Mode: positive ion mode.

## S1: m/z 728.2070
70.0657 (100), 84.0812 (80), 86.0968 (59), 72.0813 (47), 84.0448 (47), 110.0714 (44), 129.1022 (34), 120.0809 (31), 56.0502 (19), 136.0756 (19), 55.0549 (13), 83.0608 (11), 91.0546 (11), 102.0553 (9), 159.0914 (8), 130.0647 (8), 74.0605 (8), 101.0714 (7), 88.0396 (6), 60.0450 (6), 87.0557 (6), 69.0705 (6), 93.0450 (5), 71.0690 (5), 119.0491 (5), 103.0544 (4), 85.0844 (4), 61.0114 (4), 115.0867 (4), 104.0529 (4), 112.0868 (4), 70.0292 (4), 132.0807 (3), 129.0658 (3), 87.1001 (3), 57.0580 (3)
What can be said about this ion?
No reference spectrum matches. No confident formula. Small ions: 159.0914 C10H11N2+, 130.0647 C9H8N+, 120.0809 C8H10N+, 110.0714 C5H8N3+, 102.0553 C4H8NO2+, 101.0714 C4H9N2O+, 93.0450 C5H5N2+, 91.0546 C7H7+, 88.0396 C3H6NO2+, 87.0557 C3H7N2O+, 86.0968 C5H12N+, 84.0812 C5H10N+, 84.0448 C4H6NO+, 83.0608 C4H7N2+, 74.0605 C3H8NO+, 72.0813 C4H10N+, 70.0657 C4H8N+, 69.0705 C5H9+, 60.0450 C2H6NO+, 56.0502 C3H6N+, 55.0549 C4H7+. tR 6.0 min.

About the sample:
Species: Mus musculus
Mass spectrometer: Q Exactive Plus
Preparation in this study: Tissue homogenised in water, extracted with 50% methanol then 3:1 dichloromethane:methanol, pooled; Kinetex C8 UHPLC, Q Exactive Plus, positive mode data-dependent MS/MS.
Health: acute Chagas disease
Material: oesophagus
Method: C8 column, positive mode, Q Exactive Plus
Treatment: infected, vehicle (water)
Time: 17 days after infection
Strain: C3H/HeJ
Project: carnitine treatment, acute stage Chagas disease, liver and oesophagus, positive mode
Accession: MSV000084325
